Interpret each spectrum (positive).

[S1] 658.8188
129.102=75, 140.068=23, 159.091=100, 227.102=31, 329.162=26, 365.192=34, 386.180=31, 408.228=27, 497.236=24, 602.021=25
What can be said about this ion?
Formula: undetermined. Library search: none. Observed at 199 s.

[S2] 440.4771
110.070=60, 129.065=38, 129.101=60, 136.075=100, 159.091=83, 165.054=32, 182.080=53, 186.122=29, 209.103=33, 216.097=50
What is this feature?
Formula: undetermined. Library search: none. Observed at 206 s.

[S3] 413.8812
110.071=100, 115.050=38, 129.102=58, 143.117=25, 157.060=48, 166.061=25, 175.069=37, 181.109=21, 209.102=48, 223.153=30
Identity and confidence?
Formula: undetermined. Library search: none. Observed at 212 s.

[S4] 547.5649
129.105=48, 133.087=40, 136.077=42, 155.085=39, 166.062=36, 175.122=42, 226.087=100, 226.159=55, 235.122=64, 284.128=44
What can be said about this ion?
Small ions: 155.085 C12H11+. Formula: undetermined. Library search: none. Observed at 224 s.

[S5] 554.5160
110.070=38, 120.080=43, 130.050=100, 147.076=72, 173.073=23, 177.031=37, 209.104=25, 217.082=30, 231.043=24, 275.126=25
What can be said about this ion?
Small ions: 130.050 C5H8NO3+. Formula: undetermined. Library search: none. Observed at 240 s.

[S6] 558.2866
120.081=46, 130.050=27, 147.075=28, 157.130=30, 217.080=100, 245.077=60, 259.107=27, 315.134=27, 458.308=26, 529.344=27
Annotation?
Small ions: 147.075 C5H11N2O3+, 130.050 C5H8NO3+, 120.081 C8H10N+. Possible markers: 120.081 (phenylalanine immonium). Formula: undetermined. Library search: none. Observed at 240 s.

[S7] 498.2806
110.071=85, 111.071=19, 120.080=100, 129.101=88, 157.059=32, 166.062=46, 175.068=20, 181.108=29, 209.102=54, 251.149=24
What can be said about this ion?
Small ions: 120.080 C8H10N+. Possible markers: 120.080 (phenylalanine immonium). Formula: undetermined. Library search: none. Observed at 242 s.

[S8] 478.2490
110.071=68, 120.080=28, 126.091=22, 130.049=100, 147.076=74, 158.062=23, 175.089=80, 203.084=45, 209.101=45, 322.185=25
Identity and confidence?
Small ions: 130.049 C5H8NO3+. Formula: undetermined. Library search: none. Observed at 243 s.

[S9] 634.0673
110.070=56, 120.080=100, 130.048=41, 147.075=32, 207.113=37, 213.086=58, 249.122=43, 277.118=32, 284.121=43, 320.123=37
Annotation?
Small ions: 147.075 C5H11N2O3+, 120.080 C8H10N+. Possible markers: 120.080 (phenylalanine immonium). Formula: undetermined. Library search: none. Observed at 245 s.

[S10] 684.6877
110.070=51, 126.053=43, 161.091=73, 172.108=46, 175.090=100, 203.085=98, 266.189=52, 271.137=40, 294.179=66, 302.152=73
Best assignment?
Formula: undetermined. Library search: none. Observed at 246 s.

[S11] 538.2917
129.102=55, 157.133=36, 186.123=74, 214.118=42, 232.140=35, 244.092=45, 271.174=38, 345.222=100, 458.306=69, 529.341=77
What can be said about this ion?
Formula: undetermined. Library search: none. Observed at 250 s.

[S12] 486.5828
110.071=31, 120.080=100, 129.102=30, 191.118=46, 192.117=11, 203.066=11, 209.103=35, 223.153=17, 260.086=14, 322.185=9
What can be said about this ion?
Small ions: 120.080 C8H10N+. Possible markers: 120.080 (phenylalanine immonium). Formula: undetermined. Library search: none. Observed at 252 s.

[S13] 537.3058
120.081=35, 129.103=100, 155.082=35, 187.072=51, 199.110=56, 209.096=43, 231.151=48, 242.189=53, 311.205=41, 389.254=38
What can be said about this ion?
Small ions: 120.081 C8H10N+. Possible markers: 120.081 (phenylalanine immonium). Formula: undetermined. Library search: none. Observed at 254 s.

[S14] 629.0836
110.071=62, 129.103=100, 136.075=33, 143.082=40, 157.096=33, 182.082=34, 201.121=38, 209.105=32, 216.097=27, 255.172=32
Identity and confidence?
Formula: undetermined. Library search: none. Observed at 255 s.

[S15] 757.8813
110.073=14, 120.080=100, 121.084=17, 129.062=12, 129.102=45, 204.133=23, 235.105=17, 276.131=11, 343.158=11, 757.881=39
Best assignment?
Small ions: 120.080 C8H10N+. Possible markers: 120.080 (phenylalanine immonium). Formula: undetermined. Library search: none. Observed at 261 s.

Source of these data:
Sample origin: Homo sapiens
Mass spectrometer: maXis
Study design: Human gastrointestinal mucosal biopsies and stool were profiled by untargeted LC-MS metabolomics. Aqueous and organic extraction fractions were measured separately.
Method: aqueous extract, maXis
Material: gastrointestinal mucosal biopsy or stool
Data set: Human dataset
Accession: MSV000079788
